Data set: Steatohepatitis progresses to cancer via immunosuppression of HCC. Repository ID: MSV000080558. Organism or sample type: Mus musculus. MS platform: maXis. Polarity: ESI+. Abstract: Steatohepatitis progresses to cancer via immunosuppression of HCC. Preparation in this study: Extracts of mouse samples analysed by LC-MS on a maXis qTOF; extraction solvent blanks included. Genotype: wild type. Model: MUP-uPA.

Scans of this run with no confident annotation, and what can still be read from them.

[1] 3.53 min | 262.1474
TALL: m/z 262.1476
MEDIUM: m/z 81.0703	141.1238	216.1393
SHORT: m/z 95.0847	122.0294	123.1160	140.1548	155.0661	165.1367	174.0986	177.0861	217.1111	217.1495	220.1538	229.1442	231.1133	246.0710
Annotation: Tentative composition C12H24NO3S+.

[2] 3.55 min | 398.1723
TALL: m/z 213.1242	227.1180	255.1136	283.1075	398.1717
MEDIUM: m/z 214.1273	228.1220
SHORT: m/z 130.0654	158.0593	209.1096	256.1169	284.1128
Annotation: Ion C21H24N3O5+, likely [M+H]+ of C21H23N3O5; structure open. (p = 0.84).
Fragment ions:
  130.0654 C9H8N+
  213.1242 C10H17N2O3+
  227.1180 C14H15N2O+
  255.1136 C15H15N2O2+
  283.1075 C16H15N2O3+
  398.1717 precursor
Possible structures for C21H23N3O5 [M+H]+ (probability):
  O=C(Cc1c[nH]c2ccccc12)C(=O)N1CCCC1C(=O)N1CCCC1C(=O)O (in silico) (0.21)
  not listed (0.79)

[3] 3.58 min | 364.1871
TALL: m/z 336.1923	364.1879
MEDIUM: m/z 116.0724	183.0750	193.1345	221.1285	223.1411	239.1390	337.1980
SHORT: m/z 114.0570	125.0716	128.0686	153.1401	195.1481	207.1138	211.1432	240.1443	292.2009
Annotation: Tentative composition C18H26N3O5+. This scan alone may not settle the call. (p = 0.89).
Fragment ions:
  125.0716 C6H9N2O+
  153.1401 C9H17N2+
  193.1345 C11H17N2O+
  207.1138 C11H15N2O2+
  221.1285 C12H17N2O2+
  239.1390 C12H19N2O3+
  336.1923 C17H26N3O4+
  364.1879 precursor

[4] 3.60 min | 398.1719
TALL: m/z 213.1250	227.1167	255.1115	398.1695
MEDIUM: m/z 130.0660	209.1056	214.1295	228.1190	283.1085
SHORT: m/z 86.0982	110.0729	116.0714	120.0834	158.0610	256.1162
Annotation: By mass alone: 130.0660 C9H8N+, 116.0714 C5H10NO2+.

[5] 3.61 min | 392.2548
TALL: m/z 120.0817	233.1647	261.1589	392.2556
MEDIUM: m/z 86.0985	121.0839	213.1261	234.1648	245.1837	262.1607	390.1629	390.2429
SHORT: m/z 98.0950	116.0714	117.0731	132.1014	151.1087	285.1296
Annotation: Ion C21H34N3O4+, likely [M+H]+ of C21H33N3O4; structure open. This scan alone may not settle the call. (p = 0.74).
Fragment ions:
  116.0714 C5H10NO2+
  120.0817 C8H10N+
  132.1014 C6H14NO2+
  151.1087 C5H15N2O3+
  213.1261 C13H15N3+•
  233.1647 C14H21N2O+
  392.2556 precursor
Possible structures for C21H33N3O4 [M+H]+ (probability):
  Phe-Leu-Leu, CC(C)CC(NC(=O)C(CC(C)C)NC(=O)C(N)Cc1ccccc1)C(=O)O (0.18)
  Phe-Ile-Leu, CCC(C)C(NC(=O)C(N)Cc1ccccc1)C(=O)NC(CC(C)C)C(=O)O (0.14)
  Phe-Leu-Ile, CCC(C)C(NC(=O)C(CC(C)C)NC(=O)C(N)Cc1ccccc1)C(=O)O (0.06)
  Leu-Phe-Leu, CC(C)CC(N)C(=O)NC(Cc1ccccc1)C(=O)NC(CC(C)C)C(=O)O (0.05)
  Phe-Ile-Ile, CCC(C)C(NC(=O)C(NC(=O)C(N)Cc1ccccc1)C(C)CC)C(=O)O (0.04)
  not listed (0.53)

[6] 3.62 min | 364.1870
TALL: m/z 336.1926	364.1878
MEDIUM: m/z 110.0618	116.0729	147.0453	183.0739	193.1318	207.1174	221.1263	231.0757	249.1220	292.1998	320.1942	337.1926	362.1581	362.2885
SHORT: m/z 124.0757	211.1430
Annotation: Ion formula C18H26N3O5+; adduct and structure open. This scan alone may not settle the call. (p = 0.90).
Fragment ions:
  124.0757 C7H10NO+
  147.0453 C9H7O2+
  207.1174 C16H15+
  336.1926 C17H26N3O4+
  364.1878 precursor

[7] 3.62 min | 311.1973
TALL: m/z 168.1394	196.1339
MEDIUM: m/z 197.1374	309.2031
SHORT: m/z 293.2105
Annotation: Ion C16H27N2O4+, likely [M+H]+ of C16H26N2O4; structure open. Likely class: Carboxylic acids and derivatives. (p = 0.78).
Fragment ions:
  168.1394 C10H18NO+
  196.1339 C11H18NO2+
Possible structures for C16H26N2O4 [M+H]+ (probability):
  CC(C)(C)CC(=O)N1CCCC1C(=O)N1CCC(C(=O)O)C1 (0.13)
  CCCCCC(=O)N1CCCC1C(=O)N1CCCC1C(=O)O (in silico) (0.06)
  not listed (0.81)

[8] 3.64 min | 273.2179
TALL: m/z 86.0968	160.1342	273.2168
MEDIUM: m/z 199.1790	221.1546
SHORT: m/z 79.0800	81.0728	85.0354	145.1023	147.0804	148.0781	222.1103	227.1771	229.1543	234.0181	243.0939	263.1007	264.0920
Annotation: Tentative composition C14H29N2O3+. (p = 0.55).
Fragment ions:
  86.0968 C5H12N+
  145.1023 C11H13+
  147.0804 C10H11O+
  160.1342 C8H18NO2+
  227.1771 C12H23N2O2+
  229.1543 C11H21N2O3+
  273.2168 precursor
